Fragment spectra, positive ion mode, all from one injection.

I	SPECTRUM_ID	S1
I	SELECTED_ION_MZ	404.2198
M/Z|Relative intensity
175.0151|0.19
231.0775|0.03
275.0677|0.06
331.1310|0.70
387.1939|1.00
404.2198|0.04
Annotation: Reads as metal adduct ion. Retention 0.7 min.

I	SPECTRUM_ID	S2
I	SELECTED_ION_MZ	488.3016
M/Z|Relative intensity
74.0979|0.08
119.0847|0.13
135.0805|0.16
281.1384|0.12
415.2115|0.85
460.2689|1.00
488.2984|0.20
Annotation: Precursor loses C2H4 to 460.2689. Ranked ion formulas (unconfirmed): C28H42NO6+ (score 0.58, explains 81%). If C28H42NO6+: main product ions: 460.2689 C26H38NO6+, 415.2115 C24H31O6+, 281.1384 C15H21O5+, 135.0805 C9H11O+, 119.0847 C9H11+. Retention 0.6 min.

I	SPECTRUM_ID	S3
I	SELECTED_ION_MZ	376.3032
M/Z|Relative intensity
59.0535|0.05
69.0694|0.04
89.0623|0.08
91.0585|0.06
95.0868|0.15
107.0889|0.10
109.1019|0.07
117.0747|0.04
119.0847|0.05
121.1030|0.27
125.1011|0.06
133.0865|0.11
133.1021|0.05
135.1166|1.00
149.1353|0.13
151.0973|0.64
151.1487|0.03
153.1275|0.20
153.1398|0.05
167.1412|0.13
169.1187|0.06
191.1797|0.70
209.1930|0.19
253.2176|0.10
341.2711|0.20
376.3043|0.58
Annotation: Best ion formula, uncertain: C20H42NO5+. Retention 0.8 min.
Peak formulas, by exact mass: 376.3043 C20H42NO5+ precursor; 341.2711 C20H37O4+ (H2O + NH3 lost); 191.1797 C14H23+; 153.1275 C10H17O+; 151.0973 C6H15O4+; 135.1166 C10H15+; 133.1021 C10H13+; 119.0847 C9H11+; 109.1019 C8H13+; 69.0694 C5H9+

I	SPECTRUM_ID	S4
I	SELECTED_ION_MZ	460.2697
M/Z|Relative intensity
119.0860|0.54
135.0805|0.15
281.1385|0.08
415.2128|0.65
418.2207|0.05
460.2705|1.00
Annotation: Best ion formula, uncertain: C26H38NO6+. Retention 0.6 min.
Peak formulas, by exact mass: 460.2705 C26H38NO6+ precursor; 418.2207 C23H32NO6+ (C3H6 lost); 415.2128 C24H31O6+ (C2H7N lost); 281.1385 C15H21O5+; 135.0805 C9H11O+; 119.0860 C9H11+

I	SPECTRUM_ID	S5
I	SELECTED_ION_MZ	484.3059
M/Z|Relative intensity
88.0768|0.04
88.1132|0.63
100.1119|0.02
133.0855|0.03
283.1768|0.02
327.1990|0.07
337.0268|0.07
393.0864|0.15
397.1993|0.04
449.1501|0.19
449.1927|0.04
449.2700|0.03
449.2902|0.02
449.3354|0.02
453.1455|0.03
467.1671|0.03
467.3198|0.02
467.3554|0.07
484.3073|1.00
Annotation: Low-mass fragments fit 88.1132 C5H14N+, 88.0768 C4H10NO+. Retention 1.0 min.

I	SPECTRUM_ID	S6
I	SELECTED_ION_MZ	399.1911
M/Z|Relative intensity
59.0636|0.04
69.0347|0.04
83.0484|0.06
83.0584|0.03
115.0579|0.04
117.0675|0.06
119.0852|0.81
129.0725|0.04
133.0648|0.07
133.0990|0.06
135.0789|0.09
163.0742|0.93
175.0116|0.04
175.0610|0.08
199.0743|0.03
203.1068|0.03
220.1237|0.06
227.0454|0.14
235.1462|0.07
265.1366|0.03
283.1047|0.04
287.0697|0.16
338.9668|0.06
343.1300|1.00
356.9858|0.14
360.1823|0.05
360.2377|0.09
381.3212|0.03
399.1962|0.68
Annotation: Precursor loses C4H8 to 343.1300. Low-mass fragments fit 119.0852 C9H11+. Retention 1.0 min.

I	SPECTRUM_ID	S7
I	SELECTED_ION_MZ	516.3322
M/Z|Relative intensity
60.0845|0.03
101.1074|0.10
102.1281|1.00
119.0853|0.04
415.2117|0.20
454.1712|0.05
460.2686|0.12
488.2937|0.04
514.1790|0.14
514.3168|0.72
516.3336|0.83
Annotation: Precursor loses C4H8 to 460.2686. Low-mass fragments fit 102.1281 C6H16N+, 101.1074 C5H13N2+. Retention 0.6 min.

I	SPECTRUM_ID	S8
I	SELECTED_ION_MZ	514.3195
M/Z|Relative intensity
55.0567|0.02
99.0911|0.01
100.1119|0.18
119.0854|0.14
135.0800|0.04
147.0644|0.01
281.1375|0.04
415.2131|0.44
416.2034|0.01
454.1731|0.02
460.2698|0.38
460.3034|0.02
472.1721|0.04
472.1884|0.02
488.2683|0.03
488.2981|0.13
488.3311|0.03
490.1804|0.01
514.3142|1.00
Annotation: Low-mass fragments fit 119.0854 C9H11+, 100.1119 C6H14N+. Ranked ion formulas (unconfirmed): C30H44NO6+ (score 0.13, explains 67%). Retention 0.6 min.

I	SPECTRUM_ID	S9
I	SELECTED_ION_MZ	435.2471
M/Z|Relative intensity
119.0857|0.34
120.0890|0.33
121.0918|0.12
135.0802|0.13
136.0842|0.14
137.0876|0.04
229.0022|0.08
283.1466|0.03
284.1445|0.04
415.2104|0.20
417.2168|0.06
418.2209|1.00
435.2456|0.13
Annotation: Precursor loses NH3 to 418.2209. Low-mass fragments fit 119.0857 C9H11+. Retention 0.6 min.

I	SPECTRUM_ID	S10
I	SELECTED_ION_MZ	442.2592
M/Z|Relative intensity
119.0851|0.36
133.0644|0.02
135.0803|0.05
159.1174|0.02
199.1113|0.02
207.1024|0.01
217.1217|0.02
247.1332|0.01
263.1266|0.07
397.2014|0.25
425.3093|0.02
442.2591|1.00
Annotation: Best ion formula, uncertain: C26H36NO5+. Retention 0.9 min.
Peak formulas, by exact mass: 442.2591 C26H36NO5+ precursor; 397.2014 C24H29O5+ (C2H7N lost); 263.1266 C15H19O4+; 217.1217 C14H17O2+; 207.1024 C12H15O3+; 199.1113 C14H15O+; 159.1174 C12H15+; 135.0803 C9H11O+; 133.0644 C9H9O+; 119.0851 C9H11+

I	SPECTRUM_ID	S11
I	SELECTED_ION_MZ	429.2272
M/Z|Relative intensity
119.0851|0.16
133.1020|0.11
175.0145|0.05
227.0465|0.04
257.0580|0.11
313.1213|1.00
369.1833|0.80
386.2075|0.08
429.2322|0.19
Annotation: Low-mass fragments fit 133.1020 C10H13+, 119.0851 C9H11+. Retention 0.8 min.

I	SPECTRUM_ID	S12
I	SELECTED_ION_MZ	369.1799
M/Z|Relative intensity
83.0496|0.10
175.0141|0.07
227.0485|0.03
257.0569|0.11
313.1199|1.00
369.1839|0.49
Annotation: Best ion formula, uncertain: C21H25N2O4+. Retention 0.8 min.
Peak formulas, by exact mass: 369.1839 C21H25N2O4+ precursor; 313.1199 C17H17N2O4+ (C4H8 lost); 257.0569 C13H9N2O4+; 83.0496 C5H7O+

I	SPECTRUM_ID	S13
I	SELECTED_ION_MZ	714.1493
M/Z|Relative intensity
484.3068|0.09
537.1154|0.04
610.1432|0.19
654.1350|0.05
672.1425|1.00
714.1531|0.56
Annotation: Ranked ion formulas (unconfirmed): C22H37NO23P+ (score 0.21, explains 81%); C29H32NO20+ (score 0.09, explains 81%). Retention 1.0 min.

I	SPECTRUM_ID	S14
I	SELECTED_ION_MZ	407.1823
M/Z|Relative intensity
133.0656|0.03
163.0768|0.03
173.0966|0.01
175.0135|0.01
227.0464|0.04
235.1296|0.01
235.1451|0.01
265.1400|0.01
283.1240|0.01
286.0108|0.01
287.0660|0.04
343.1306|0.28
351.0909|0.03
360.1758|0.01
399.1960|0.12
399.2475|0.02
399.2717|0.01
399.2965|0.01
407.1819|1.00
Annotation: Likely formula C23H28O5 ([M+Na]+, ion C23H28NaO5+). Another ion of the same compound would help confirm this. Retention 1.0 min.
Peak formulas, by exact mass: 407.1819 C23H28NaO5+ precursor; 235.1296 C12H20NaO3+; 133.0656 C9H9O+

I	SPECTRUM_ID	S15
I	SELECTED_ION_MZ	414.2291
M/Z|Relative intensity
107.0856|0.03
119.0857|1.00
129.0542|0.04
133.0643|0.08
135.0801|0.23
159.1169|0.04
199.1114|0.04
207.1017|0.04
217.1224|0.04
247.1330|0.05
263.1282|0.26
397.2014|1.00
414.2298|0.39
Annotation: Likely formula C24H28O5 ([M+NH4]+, ion C24H32NO5+). Retention 0.9 min.
Peak formulas, by exact mass: 414.2298 C24H32NO5+ precursor; 397.2014 C24H29O5+ (NH3 lost); 263.1282 C15H19O4+; 247.1330 C15H19O3+; 217.1224 C14H17O2+; 159.1169 C12H15+; 135.0801 C9H11O+; 133.0643 C9H9O+; 129.0542 C6H9O3+; 119.0857 C9H11+

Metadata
Sample origin: Mus musculus
Treatment: maternal Mediterranean diet plus BPA
Time: 10 months
Material: plasma
Dataset: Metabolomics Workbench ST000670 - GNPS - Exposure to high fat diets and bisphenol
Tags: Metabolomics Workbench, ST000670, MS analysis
